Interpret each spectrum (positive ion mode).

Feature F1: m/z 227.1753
86.0970:9 C5H12N+ loss of C7H11NO2,90.9772:7,93.0706:6 C7H9+ loss of C5H14N2O2,100.1126:100 C6H14N+ loss of C6H9NO2,107.0858:5 C8H11+ loss of C4H12N2O2,109.0653:4 C7H9O+ loss of C5H14N2O,121.0652:5 C8H9O+ loss of C4H14N2O,121.1015:5,123.0808:4,135.0808:7,149.0960:5 C10H13O+ loss of C2H10N2O,163.0751:8,167.0705:6,181.0859:7,192.0653:5,209.0790:5,209.1652:35 C12H21N2O+ loss of H2O,227.1753:48 precursor
ID: The ion is C12H23N2O2+. A better scan would help confirm this. Confidence 0.90. RT 170 s.

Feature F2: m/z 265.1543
120.0810:100 C8H10N+ loss of C6H11NO3,247.1078:5,247.1462:6,265.1547:26 precursor
ID: Likely Phenylalanylvaline, CC(C)C(NC(=O)C(N)Cc1ccccc1)C(=O)O or a close isomer (C14H20N2O3, [M+H]+). Class: Carboxylic acids and derivatives. Confidence 0.75. RT 172 s.
Chance of each structure for C14H20N2O3 [M+H]+: 0.75 Phenylalanylvaline, CC(C)C(NC(=O)C(N)Cc1ccccc1)C(=O)O | 0.25 something else

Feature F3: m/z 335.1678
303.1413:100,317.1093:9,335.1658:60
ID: Formula candidates: C19H27O3S+, score 0.09. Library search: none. RT 184 s.

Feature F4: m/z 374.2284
86.0970:100 C5H12N+,148.0606:11 C5H10NO4+,199.1806:48 C11H23N2O+ loss of C6H9NO5,227.1752:20 C12H23N2O2+ loss of C5H9NO4,261.1445:13 C11H21N2O5+ loss of C6H11NO,339.1079:6
ID: [M+H]+ of C17H31N3O6; a weak lead is Ile-Ile-Glu, CCC(C)C(N)C(=O)NC(C(=O)NC(CCC(=O)O)C(=O)O)C(C)CC or something close to it. Confidence 0.51. RT 167 s.
Chance of each structure for C17H31N3O6 [M+H]+: 0.16 Ile-Ile-Glu, CCC(C)C(N)C(=O)NC(C(=O)NC(CCC(=O)O)C(=O)O)C(C)CC | 0.10 Leu-Leu-Glu, CC(C)CC(N)C(=O)NC(CC(C)C)C(=O)NC(CCC(=O)O)C(=O)O | 0.07 Ile-Leu-Glu, CCC(C)C(N)C(=O)NC(CC(C)C)C(=O)NC(CCC(=O)O)C(=O)O | 0.05 Leu-Ile-Glu, CCC(C)C(NC(=O)C(N)CC(C)C)C(=O)NC(CCC(=O)O)C(=O)O | 0.62 something else

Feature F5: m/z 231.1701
86.0970:100 C5H12N+ loss of C6H11NO3,93.0705:20 C7H9+ loss of C4H14N2O3,95.0864:14 C7H11+ loss of C4H12N2O3,107.0863:14 C8H11+ loss of C3H12N2O3,109.0654:13 C7H9O+ loss of C4H14N2O2,111.0448:17 C6H7O2+ loss of C5H16N2O,115.0504:37 C4H7N2O2+ loss of C7H16O,121.0655:20 C8H9O+ loss of C3H14N2O2,123.0810:12,131.0862:12,132.1020:98 C6H14NO2+ loss of C5H9NO,133.1017:21,167.0710:17,175.0762:19,185.1329:14,185.1647:25 C10H21N2O+ loss of CH2O2,213.1280:18,231.1703:89 precursor
ID: Ion C11H23N2O3+, likely [M+H]+ of C11H22N2O3; structure open. Class: Carboxylic acids and derivatives. Confidence 0.83. RT 171 s.

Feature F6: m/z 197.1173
81.0705:15 C6H9+ loss of C5H8O3,93.0704:19 C7H9+ loss of C4H8O3,95.0497:24 C6H7O+ loss of C5H10O2,95.0861:16 C7H11+ loss of C4H6O3,105.0702:22 C8H9+ loss of C3H8O3,107.0859:40 C8H11+ loss of C3H6O3,109.0652:24 C7H9O+ loss of C4H8O2,123.0804:18,133.0649:14 C9H9O+ loss of C2H8O2,133.1012:42,135.1169:46 C10H15+ loss of CH2O3,137.0598:29 C8H9O2+ loss of C3H8O,137.0961:21 C9H13O+ loss of C2H4O2,151.0754:35 C9H11O2+ loss of C2H6O,161.0962:35 C11H13O+ loss of 2 H2O,169.1336:17,179.1065:100 C11H15O2+ loss of H2O,197.1165:56 precursor
ID: Likely Loliolide, CC1(C)CC(O)CC2(C)OC(=O)C=C12 or a close isomer (C11H16O3, [M+H]+). Class: Benzofurans. Confidence 0.78. RT 177 s.
Chance of each structure for C11H16O3 [M+H]+: 0.41 Loliolide, CC1(C)CC(O)CC2(C)OC(=O)C=C12 | 0.59 something else

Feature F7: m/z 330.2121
86.0973:4,87.0446:100 C4H7O2+,89.0602:11 C4H9O2+,116.0709:16,131.0704:9 C6H11O3+ loss of C7H21NO5,133.0861:6,175.0966:23 C8H15O4+ loss of C5H17NO4,187.1443:18,249.1132:5,263.1495:5 C12H23O6+ loss of CH9NO2,277.1076:6,295.1183:6
ID: Ion C13H32NO8+, likely [M+NH4]+ of C13H28O8; structure open. A better scan would help confirm this. Confidence 0.75. RT 182 s.

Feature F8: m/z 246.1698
85.0290:73 C4H5O2+ loss of C8H19NO2,86.0969:65,87.1003:39,95.0862:37 C7H11+ loss of C5H13NO4,109.0653:29 C7H9O+ loss of C5H15NO3,121.1015:36,137.0965:28 C9H13O+ loss of C3H11NO3,147.0806:28 C10H11O+ loss of C2H13NO3,151.0757:29 C9H11O2+ loss of C3H13NO2,153.0912:22 C9H13O2+ loss of C3H11NO2,165.0912:100 C10H13O2+ loss of C2H11NO2,169.0861:27 C9H13O3+ loss of C3H11NO,183.1014:64 C10H15O3+ loss of C2H9NO,189.0643:70,193.0861:51,201.1129:22 C10H17O4+ loss of C2H7N,211.0969:64,229.1074:49
ID: Best ion formula, uncertain: C12H24NO4+. Confidence 0.87. RT 171 s.

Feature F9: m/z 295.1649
84.0449:21 C4H6NO+,86.0970:52 C5H12N+,91.0548:8 C7H7+,119.0496:7 C8H7O+ loss of C7H16N2O3,120.0810:88 C8H10N+ loss of C7H13NO4,121.0649:5 C8H9O+ loss of C7H14N2O3,130.0497:6 C5H8NO3+ loss of C10H15NO,131.0492:4 C9H7O+ loss of C6H16N2O3,136.0757:100 C8H10NO+ loss of C7H13NO3,150.0775:34,166.0862:53 C9H12NO2+ loss of C6H11NO2,182.0813:7 C9H12NO3+ loss of C6H11NO,186.0911:9 C12H12NO+ loss of C3H11NO3,231.1156:6,232.0967:7 C13H14NO3+ loss of C2H9NO,277.1154:8,278.1032:7,295.1651:28 precursor
ID: Ion C15H23N2O4+, likely [M+H]+ of C15H22N2O4; structure open. Class: Carboxylic acids and derivatives. Confidence 0.96. RT 174 s.
Chance of each structure for C15H22N2O4 [M+H]+: 0.19 H-Leu-Tyr-OH, CC(C)CC(N)C(=O)NC(Cc1ccc(O)cc1)C(=O)O | 0.06 Ile-Tyr, CCC(C)C(N)C(=O)NC(Cc1ccc(O)cc1)C(=O)O | 0.75 something else

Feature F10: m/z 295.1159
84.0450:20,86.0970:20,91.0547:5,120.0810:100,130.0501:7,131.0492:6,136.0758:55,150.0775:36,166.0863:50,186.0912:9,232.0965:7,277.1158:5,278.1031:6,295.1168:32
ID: By mass alone: 150.0775 C6H8N5+, 136.0758 C8H10NO+, 130.0501 C5H8NO3+, 120.0810 C8H10N+, 86.0970 C5H12N+, 84.0450 C4H6NO+. Commonly read as 136.0758 (tyrosine immonium), 120.0810 (phenylalanine immonium), 86.0970 (leucine or isoleucine immonium), though other structures fit. Formula: undetermined. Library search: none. RT 176 s.

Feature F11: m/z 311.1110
103.0394:11 C4H7O3+,107.0861:5 C8H11+,124.0764:8 C7H10NO+ loss of C7H6N3NaO2,131.0858:4,159.0803:5 C11H11O+ loss of C3H5N4NaO2,163.0757:4 C10H11O2+ loss of C4H5N4NaO,164.0931:19,165.0975:17,201.0912:5,205.0858:5 C12H13O3+ loss of C2H3N4Na,209.1170:5,247.0973:5,265.1064:4 C13H14N4NaO+ loss of CH2O2,267.1203:6,275.0945:5,293.1054:12,293.1423:10,311.1105:100 precursor
ID: Best ion formula, uncertain: C14H16N4NaO3+. Confidence 0.55. RT 181 s.

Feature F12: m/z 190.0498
127.0755:5,137.0598:12,155.0703:8,162.0550:100 C9H8NO2+ loss of CO,173.0809:11,190.0499:88 precursor
ID: [M+H]+ of C10H7NO3; best candidate, uncertain: Kynurenic acid, O=C(O)c1cc(=O)c2ccccc2[nH]1. Confidence 0.63. RT 170 s.
Chance of each structure for C10H7NO3 [M+H]+: 0.63 Kynurenic acid, O=C(O)c1cc(=O)c2ccccc2[nH]1 | 0.06 8-hydroxy-2-quinolinecarboxylic acid, O=C(O)c1ccc2cccc(O)c2n1 | 0.31 something else

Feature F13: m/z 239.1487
89.0603:100 C4H9O2+ loss of C6H14O4,91.0547:7 C7H7+ loss of C3H16O6,105.0703:8 C8H9+ loss of C2H14O6,109.0653:8 C7H9O+ loss of C3H14O5,119.0858:7 C9H11+ loss of CH12O6,123.0809:6,133.0861:44,133.1009:8,147.0807:7,161.0965:9,175.0753:7,175.1124:6,179.0822:6,179.1064:9,193.0845:8,221.0773:8,221.1185:7,239.1475:7 precursor
ID: [M+H]+ of C10H22O6; a weak lead is pentaethylene glycol, OCCOCCOCCOCCOCCO or something close to it. Class: Organooxygen compounds. Confidence 0.63. RT 173 s.
Chance of each structure for C10H22O6 [M+H]+: 0.43 pentaethylene glycol, OCCOCCOCCOCCOCCO | 0.57 something else

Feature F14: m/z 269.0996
95.0496:6 C6H7O+ loss of C5H11NaO5,97.0652:4 C6H9O+ loss of C5H9NaO5,101.0602:5 C5H9O2+ loss of C6H9NaO4,107.0859:4 C8H11+ loss of C3H7NaO6,109.0651:4 C7H9O+ loss of C4H9NaO5,119.0859:5 C9H11+ loss of C2H7NaO6,124.0759:5,135.0807:5,159.0804:4,163.0756:6 C10H11O2+ loss of CH7NaO4,177.0902:6,205.0847:6 C10H14NaO3+ loss of CH2O2 + H2O,207.0990:14 C10H16NaO3+ loss of CH2O3,223.0951:4 C10H16NaO4+ loss of CH2O2,233.0809:5,251.0865:8,251.1317:5,269.0998:100 precursor
ID: Best ion formula, uncertain: C11H18NaO6+. Another ion of the same compound would help confirm this. Confidence 0.65. RT 169 s.

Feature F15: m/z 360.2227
86.0970:73 C5H12N+,87.0446:100 C4H7O2+,89.0603:10 C4H9O2+,113.0598:7 C6H9O2+,118.0867:8 C5H12NO2+,131.0705:22 C6H11O3+,175.0962:5 C8H15O4+ loss of C6H19NO5,197.1287:7,199.1806:30,215.1398:5,219.1230:10,227.1753:9,247.1300:5,261.1126:4,289.1075:4,307.1179:6,325.0916:5,325.1285:7
ID: Best ion formula, uncertain: C14H34NO9+. Another ion of the same compound would help confirm this. Confidence 0.85. RT 178 s.

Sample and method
Source given for the study: environmental samples
Instrument: Q Exactive
Method: IODA acquisition, positive mode
Material: seawater dissolved organic matter
Project: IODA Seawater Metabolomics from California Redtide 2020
